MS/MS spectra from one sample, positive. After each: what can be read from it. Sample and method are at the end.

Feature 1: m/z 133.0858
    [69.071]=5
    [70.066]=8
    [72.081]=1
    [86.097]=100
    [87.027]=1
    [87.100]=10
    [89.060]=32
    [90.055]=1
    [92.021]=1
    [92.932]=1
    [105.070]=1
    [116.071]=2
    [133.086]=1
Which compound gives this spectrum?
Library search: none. Formula: undetermined. Fragments with one fitting formula: 89.060 C4H9O2+. Often a marker: 89.060 (polyethylene glycol unit); isomers are possible. RT 1.9 min.

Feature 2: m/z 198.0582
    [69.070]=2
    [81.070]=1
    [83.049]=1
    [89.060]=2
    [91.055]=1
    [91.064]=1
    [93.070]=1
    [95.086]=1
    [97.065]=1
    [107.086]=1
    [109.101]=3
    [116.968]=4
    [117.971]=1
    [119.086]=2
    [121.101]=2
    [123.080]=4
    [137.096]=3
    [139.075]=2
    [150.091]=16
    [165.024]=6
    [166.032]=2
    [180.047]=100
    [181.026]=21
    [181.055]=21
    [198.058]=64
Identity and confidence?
C9H12NO2S+; most likely C9H11NO2S as [M+H]+. No structure assigned. Confidence 0.81. RT 1.9 min.
Peaks: 198.058 precursor; 180.047 C9H10NOS+ (loss of H2O); 150.091 C9H12NO+ (loss of OS)

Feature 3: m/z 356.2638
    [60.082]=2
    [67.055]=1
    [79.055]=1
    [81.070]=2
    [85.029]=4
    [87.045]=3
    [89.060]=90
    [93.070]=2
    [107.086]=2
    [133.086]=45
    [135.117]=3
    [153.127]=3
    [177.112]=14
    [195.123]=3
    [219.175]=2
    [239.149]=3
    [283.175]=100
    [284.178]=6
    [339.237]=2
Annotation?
The ion is C16H38NO7+. Confidence 1.00. RT 1.9 min.
Peaks: 177.112 C8H17O4+ (loss of C8H21NO3); 133.086 C6H13O3+; 89.060 C4H9O2+; 85.029 C4H5O2+

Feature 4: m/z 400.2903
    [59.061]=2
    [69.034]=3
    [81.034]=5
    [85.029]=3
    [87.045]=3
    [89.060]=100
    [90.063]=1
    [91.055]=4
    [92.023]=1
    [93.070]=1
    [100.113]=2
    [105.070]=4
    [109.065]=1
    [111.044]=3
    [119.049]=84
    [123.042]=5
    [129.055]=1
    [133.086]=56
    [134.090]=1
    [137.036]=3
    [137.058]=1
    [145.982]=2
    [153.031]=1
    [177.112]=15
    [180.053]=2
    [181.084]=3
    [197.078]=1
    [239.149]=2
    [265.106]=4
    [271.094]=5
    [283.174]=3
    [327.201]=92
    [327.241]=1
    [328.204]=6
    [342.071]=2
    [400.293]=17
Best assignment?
Tentatively CC(C)(C)OCCOCCOCCOCCOCCOCCOCCO (C18H38O8, [M+NH4]+). Likely class: Organooxygen compounds. Confidence 0.64. RT 1.9 min.
Candidates for C18H38O8 [M+NH4]+, with the chance of each: CC(C)(C)OCCOCCOCCOCCOCCOCCOCCO 0.64; CCC(C)OCCOCCOCCOCCOCCOCCOCCO 0.05; not listed 0.31
Peaks: 400.293 precursor; 177.112 C8H17O4+; 133.086 C6H13O3+; 119.049 C8H7O+; 89.060 C4H9O2+; 81.034 C5H5O+

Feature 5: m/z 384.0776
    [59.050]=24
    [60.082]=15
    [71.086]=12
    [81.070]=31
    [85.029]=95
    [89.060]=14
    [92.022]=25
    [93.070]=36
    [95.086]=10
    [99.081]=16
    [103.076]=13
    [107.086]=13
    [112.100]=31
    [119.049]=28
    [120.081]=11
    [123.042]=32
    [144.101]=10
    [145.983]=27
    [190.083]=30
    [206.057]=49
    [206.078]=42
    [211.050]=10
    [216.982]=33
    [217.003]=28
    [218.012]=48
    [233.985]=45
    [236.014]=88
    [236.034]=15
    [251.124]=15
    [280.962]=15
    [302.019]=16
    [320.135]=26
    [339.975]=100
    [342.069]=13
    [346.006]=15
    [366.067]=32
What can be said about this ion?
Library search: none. Formula: undetermined. Losses from the precursor: C2H2O to 342.069. Fragments with one fitting formula: 120.081 C8H10N+, 107.086 C8H11+, 103.076 C5H11O2+, 99.081 C6H11O+, 95.086 C7H11+, 93.070 C7H9+, 89.060 C4H9O2+, 85.029 C4H5O2+, 81.070 C6H9+, 71.086 C5H11+, 59.050 C3H7O+. Often a marker: 85.029 (the acylcarnitine marker); isomers are possible. RT 1.9 min.

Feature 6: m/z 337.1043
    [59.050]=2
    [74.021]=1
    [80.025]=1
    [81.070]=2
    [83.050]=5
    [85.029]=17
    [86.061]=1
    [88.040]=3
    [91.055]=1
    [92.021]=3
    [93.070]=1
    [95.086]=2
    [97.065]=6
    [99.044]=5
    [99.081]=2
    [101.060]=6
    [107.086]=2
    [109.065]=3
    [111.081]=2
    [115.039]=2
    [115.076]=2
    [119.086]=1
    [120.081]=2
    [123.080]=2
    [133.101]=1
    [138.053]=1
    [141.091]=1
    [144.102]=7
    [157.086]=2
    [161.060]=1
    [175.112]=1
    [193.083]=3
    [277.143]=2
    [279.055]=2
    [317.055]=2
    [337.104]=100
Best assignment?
Ion formula probably C18H18NaO5+. The call may need more than this one scan. Confidence 0.72. RT 1.9 min.
Peaks: 337.104 precursor; 175.112 C12H15O+ (loss of C6H3NaO4); 161.060 C10H9O2+ (loss of C8H9NaO3); 157.086 C8H13O3+ (loss of C10H5NaO2); 141.091 C8H13O2+ (loss of C10H5NaO3); 133.101 C10H13+; 123.080 C8H11O+; 119.086 C9H11+; 115.076 C6H11O2+; 115.039 C5H7O3+; 111.081 C7H11O+; 109.065 C7H9O+; 107.086 C8H11+; 101.060 C5H9O2+; 99.081 C6H11O+; 99.044 C5H7O2+; 97.065 C6H9O+; 95.086 C7H11+; 93.070 C7H9+; 91.055 C7H7+; 85.029 C4H5O2+; 83.050 C5H7O+; 81.070 C6H9+; 59.050 C3H7O+

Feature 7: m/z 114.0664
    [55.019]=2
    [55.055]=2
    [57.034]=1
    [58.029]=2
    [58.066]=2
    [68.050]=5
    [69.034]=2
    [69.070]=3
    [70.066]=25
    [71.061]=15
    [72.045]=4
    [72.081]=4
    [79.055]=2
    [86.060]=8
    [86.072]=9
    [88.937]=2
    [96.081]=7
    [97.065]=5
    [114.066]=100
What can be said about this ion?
The ion is C4H8N3O+. RT 1.9 min.

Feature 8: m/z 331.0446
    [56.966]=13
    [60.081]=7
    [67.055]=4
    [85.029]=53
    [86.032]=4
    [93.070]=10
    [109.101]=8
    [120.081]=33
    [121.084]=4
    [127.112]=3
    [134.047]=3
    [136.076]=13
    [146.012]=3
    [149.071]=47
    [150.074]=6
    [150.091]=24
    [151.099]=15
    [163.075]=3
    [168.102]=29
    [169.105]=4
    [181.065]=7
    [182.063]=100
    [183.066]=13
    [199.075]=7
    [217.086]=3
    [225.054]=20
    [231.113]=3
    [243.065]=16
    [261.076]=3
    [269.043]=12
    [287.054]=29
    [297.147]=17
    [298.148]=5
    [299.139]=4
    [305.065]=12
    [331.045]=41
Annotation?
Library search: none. Formula: undetermined. Fragments with one fitting formula: 120.081 C8H10N+, 109.101 C8H13+, 93.070 C7H9+, 85.029 C4H5O2+. Often a marker: 120.081 (phenylalanine immonium), 85.029 (the acylcarnitine marker); isomers are possible. RT 1.9 min.

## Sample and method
MS platform: Q-Exactive MS
Study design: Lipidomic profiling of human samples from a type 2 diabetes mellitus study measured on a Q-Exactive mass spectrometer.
Run type: pooled QC
Data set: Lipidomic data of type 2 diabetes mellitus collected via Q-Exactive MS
